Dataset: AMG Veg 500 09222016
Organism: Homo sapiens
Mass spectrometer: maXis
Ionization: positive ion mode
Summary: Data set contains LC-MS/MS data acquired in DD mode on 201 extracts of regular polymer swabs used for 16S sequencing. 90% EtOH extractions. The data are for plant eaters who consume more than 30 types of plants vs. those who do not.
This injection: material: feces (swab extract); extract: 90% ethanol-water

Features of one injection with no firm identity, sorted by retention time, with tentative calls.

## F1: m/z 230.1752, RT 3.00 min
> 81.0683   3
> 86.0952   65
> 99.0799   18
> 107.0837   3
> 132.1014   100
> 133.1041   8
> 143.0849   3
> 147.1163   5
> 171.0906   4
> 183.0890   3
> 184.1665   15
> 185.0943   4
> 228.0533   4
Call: C12H24NO3+; most likely C12H23NO3 as [M+H]+. No structure assigned. Class: Carboxylic acids and derivatives. A better scan would help confirm this.
Chance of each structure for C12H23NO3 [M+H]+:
2-(hexanoylamino)-3-methylpentanoic acid, CCCCCC(=O)NC(C(=O)O)C(C)CC (in silico), p=0.05
2-(hexanoylamino)hexanoic acid, CCCCCC(=O)NC(CCCC)C(=O)O, p=0.05
3-methyl-2-(4-methylpentanoylamino)pentanoic acid, CCC(C)C(NC(=O)CCC(C)C)C(=O)O (in silico), p=0.03
not listed, p=0.87
Peak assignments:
99.0799: C6H11O+
132.1014: C6H14NO2+
147.1163: C11H15+

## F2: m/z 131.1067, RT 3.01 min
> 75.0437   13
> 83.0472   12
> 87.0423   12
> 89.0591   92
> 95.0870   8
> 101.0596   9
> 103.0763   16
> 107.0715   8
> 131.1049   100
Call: Precursor loses C2H4 to 103.0763, C3H6 to 89.0591, C4H8 to 75.0437. By mass alone: 101.0596 C5H9O2+, 89.0591 C4H9O2+, 75.0437 C3H7O2+. Formula candidates: C7H15O2+, score 0.43.

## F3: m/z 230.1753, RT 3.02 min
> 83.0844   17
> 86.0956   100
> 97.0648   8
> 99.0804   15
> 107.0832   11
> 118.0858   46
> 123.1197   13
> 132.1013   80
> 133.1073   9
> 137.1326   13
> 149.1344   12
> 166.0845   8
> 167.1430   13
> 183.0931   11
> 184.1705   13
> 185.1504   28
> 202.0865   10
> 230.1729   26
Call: C12H24NO3+; most likely C12H23NO3 as [M+H]+. No structure assigned. Class: Carboxylic acids and derivatives.
Chance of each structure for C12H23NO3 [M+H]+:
2-(hexanoylamino)-3-methylpentanoic acid, CCCCCC(=O)NC(C(=O)O)C(C)CC (in silico), p=0.06
2-(hexanoylamino)hexanoic acid, CCCCCC(=O)NC(CCCC)C(=O)O, p=0.05
3-methyl-2-(4-methylpentanoylamino)pentanoic acid, CCC(C)C(NC(=O)CCC(C)C)C(=O)O (in silico), p=0.03
not listed, p=0.86
Peak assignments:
86.0956: C5H12N+
97.0648: C6H9O+
99.0804: C6H11O+
118.0858: C5H12NO2+
132.1013: C6H14NO2+
137.1326: C10H17+
167.1430: C11H19O+
230.1729: C12H24NO3+ (precursor)

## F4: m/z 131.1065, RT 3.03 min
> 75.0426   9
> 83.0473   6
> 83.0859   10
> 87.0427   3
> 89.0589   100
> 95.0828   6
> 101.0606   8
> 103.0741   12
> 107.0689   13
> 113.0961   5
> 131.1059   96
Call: Best ion formula, uncertain: C7H15O2+. This spectrum alone may not be enough to confirm it.
Chance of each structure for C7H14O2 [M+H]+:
Heptanoate, CCCCCCC(=O)O, p=0.22
2-methylhexanoic acid, CCCCC(C)C(=O)O, p=0.03
5-methylhexanoic acid, CC(C)CCCC(=O)O, p=0.03
CCCC(C)CC(=O)O, p=0.03
not listed, p=0.69
Peak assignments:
83.0859: C6H11+
101.0606: C5H9O2+
113.0961: C7H13O+
131.1059: C7H15O2+ (precursor)

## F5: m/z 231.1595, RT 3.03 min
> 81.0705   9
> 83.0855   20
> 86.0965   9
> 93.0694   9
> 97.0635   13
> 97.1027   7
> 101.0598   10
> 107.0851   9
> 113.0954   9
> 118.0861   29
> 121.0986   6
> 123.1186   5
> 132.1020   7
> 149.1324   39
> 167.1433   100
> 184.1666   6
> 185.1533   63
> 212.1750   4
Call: C12H23O4+; most likely C12H22O4 as [M+H]+. No structure assigned.
Peak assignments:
81.0705: C6H9+
83.0855: C6H11+
93.0694: C7H9+
101.0598: C5H9O2+
107.0851: C8H11+
113.0954: C7H13O+
149.1324: C11H17+
167.1433: C11H19O+
185.1533: C11H21O2+

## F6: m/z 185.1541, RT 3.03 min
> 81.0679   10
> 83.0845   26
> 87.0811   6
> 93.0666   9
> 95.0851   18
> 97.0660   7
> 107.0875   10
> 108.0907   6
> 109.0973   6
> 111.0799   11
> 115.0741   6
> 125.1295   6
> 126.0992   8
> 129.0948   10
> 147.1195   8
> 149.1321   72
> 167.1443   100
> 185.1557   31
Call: Ion formula C11H21O2+; adduct and structure open. Class: Lactones. A better scan would help confirm this.
Peak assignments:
83.0845: C6H11+
87.0811: C5H11O+
95.0851: C7H11+
111.0799: C7H11O+
149.1321: C11H17+

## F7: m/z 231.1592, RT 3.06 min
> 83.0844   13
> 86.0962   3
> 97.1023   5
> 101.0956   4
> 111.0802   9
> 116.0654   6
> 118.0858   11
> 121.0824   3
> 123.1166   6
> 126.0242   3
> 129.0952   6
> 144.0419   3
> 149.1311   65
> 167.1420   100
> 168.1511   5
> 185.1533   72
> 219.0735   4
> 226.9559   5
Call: C12H23O4+; most likely C12H22O4 as [M+H]+. No structure assigned. A better scan would help confirm this.
Peak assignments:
101.0956: C6H13O+
111.0802: C7H11O+
123.1166: C9H15+
167.1420: C11H19O+
185.1533: C11H21O2+

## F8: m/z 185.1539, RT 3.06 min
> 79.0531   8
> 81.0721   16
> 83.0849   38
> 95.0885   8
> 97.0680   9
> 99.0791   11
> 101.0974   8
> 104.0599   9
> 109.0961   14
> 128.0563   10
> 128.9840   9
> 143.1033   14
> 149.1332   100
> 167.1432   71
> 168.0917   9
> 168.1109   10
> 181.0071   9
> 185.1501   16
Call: C11H21O2+; most likely C11H20O2 as [M+H]+. No structure assigned. Class: Lactones.
Chance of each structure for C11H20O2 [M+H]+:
CCCCCCC1(C)CCC(=O)O1, p=0.22
delta-Undecalactone, CCCCCCC1CCCC(=O)O1, p=0.15
7-pentyloxepan-2-one, CCCCCC1CCCCC(=O)O1, p=0.07
9-Methyldecano-4-lactone, CC(C)CCCCC1CCC(=O)O1, p=0.05
5-butyl-3-propyloxolan-2-one, CCCCC1CC(CCC)C(=O)O1 (in silico), p=0.03
not listed, p=0.48
Peak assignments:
83.0849: C6H11+
149.1332: C11H17+
167.1432: C11H19O+

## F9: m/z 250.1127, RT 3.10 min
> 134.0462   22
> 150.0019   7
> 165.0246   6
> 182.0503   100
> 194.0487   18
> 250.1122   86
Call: Precursor loses C4H8 to 194.0487, C5H8 to 182.0503.

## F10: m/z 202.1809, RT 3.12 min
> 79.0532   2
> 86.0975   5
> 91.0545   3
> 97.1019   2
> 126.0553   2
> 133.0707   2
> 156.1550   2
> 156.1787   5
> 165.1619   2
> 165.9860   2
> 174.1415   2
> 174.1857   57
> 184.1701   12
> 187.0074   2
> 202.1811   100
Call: C11H24NO2+; most likely C11H23NO2 as [M+H]+. No structure assigned. A better scan would help confirm this.
Peak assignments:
91.0545: C7H7+
174.1857: C10H24NO+
184.1701: C11H22NO+
202.1811: C11H24NO2+ (precursor)

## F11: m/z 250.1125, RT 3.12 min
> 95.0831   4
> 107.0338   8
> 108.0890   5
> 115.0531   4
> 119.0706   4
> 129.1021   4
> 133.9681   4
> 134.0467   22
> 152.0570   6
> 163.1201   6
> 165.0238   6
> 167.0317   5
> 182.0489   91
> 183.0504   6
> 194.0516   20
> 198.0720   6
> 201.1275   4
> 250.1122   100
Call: C11H16N5S+; most likely C11H15N5S as [M+H]+. No structure assigned. Class: Imidazopyrimidines. A better scan would help confirm this.
Chance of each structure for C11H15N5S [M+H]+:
N-(3-methylbut-2-enyl)-2-methylsulfanyl-7H-purin-6-amine, CSc1nc(NCC=C(C)C)c2[nH]cnc2n1, p=0.31
not listed, p=0.69
Peak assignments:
134.0467: C5H4N5+
165.0238: C6H5N4S+
182.0489: C6H8N5S+
250.1122: C11H16N5S+ (precursor)

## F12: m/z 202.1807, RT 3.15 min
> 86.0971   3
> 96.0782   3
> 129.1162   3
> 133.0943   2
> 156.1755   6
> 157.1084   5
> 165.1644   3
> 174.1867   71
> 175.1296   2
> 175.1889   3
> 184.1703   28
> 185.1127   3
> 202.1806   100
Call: Ion formula C11H24NO2+; adduct and structure open. A better scan would help confirm this.

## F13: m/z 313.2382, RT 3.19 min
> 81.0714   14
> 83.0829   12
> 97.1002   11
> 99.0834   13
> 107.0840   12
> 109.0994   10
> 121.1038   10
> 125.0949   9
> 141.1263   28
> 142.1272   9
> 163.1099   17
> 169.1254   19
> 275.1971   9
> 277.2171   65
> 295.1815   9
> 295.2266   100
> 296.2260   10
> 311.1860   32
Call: C18H33O4+; most likely C18H32O4 as [M+H]+. No structure assigned. A better scan would help confirm this.
Peak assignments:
97.1002: C7H13+
141.1263: C9H17O+
277.2171: C18H29O2+
295.2266: C18H31O3+

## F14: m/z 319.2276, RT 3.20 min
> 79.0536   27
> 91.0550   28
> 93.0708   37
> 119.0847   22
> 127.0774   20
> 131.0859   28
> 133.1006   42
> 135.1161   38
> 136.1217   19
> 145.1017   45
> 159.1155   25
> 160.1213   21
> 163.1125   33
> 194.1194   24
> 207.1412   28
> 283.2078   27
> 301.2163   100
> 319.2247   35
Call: Ion formula C20H31O3+; adduct and structure open.

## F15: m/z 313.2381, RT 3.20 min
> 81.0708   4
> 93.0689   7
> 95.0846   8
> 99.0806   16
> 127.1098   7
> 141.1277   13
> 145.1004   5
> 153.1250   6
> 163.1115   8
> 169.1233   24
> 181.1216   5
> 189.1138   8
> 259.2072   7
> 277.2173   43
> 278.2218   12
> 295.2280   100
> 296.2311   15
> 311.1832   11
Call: Ion formula C18H33O4+; adduct and structure open. A better scan would help confirm this.
